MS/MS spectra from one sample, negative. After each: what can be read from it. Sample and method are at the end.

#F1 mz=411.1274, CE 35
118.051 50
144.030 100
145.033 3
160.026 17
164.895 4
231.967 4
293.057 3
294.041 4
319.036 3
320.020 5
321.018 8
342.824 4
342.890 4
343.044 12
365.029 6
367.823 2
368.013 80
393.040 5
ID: [M-H]- of C15H20N6O8; probably N6-Threonylcarbamoyladenosine, CC(O)C(NC(=O)Nc1ncnc2c1ncn2C1OC(CO)C(O)C1O)C(=O)O or a near isomer. Estimated probability 0.84.
Peaks: 118.051 C4H8NO3-; 144.030 C5H6NO4-
Chance of each structure for C15H20N6O8 [M-H]-: 0.42 N6-Threonylcarbamoyladenosine, CC(O)C(NC(=O)Nc1ncnc2c1ncn2C1OC(CO)C(O)C1O)C(=O)O; 0.03 CC(O)C(NC(=O)Nc1ncnc2c1ncn2C1(CO)OCC(O)C1O)C(=O)O; 0.55 not listed

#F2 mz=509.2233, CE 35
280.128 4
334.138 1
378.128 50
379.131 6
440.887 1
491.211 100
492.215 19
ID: C21H34N4NaO9-; most likely C21H36N4O9 as [M+Na-2H]-. No structure assigned. Another ion of the same compound would help confirm this. Estimated probability 0.85.
Peaks: 378.128 C15H21N3NaO7-; 491.211 C21H32N4NaO8- (loss of H2O)

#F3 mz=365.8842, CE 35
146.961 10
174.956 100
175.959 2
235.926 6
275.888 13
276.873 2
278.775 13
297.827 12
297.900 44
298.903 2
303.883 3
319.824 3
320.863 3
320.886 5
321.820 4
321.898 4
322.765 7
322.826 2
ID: Reads as inorganic or metal-containing ion. Estimated probability 0.65.
